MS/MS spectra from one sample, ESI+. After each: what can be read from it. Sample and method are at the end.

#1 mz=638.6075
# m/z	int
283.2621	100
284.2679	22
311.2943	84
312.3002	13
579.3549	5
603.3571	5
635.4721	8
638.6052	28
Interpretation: Best ion formula, uncertain: C40H80NO4+. Eluted at 8.7 min.
Annotated peaks: 638.6052: precursor | 311.2943: C20H39O2+ | 283.2621: C18H35O2+

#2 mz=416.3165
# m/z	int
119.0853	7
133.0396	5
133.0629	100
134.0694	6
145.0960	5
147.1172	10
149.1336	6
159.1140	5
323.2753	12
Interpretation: Best ion formula, uncertain: C26H42NO3+. Eluted at 6.7 min.
Annotated peaks: 147.1172: C11H15+ | 133.0629: C9H9O+ | 119.0853: C9H11+

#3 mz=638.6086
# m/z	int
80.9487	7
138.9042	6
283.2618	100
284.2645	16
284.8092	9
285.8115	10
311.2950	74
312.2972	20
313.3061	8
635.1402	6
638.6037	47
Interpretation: Best ion formula, uncertain: C40H80NO4+. Eluted at 10.5 min.
Annotated peaks: 638.6037: precursor | 313.3061: C20H41O2+ | 311.2950: C20H39O2+ | 283.2618: C18H35O2+

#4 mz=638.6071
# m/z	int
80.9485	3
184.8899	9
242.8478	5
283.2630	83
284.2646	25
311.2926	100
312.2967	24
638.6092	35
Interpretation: Best ion formula, uncertain: C40H80NO4+. Eluted at 9.2 min.
Annotated peaks: 638.6092: precursor | 311.2926: C20H39O2+ | 283.2630: C18H35O2+

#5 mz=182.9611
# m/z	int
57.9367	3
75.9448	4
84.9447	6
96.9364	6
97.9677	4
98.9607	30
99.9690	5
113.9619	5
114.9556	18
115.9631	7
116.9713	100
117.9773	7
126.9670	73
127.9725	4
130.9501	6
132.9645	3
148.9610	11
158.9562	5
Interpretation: Likely inorganic or metal-containing ion. Eluted at 13.2 min.

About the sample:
Organism: Homo sapiens
Instrument: maXis
Preparation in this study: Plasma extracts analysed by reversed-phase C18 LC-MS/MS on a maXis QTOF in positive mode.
Material: blood plasma
Method: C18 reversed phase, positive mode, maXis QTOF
Study: ONR - Human-Plasma - QTOF
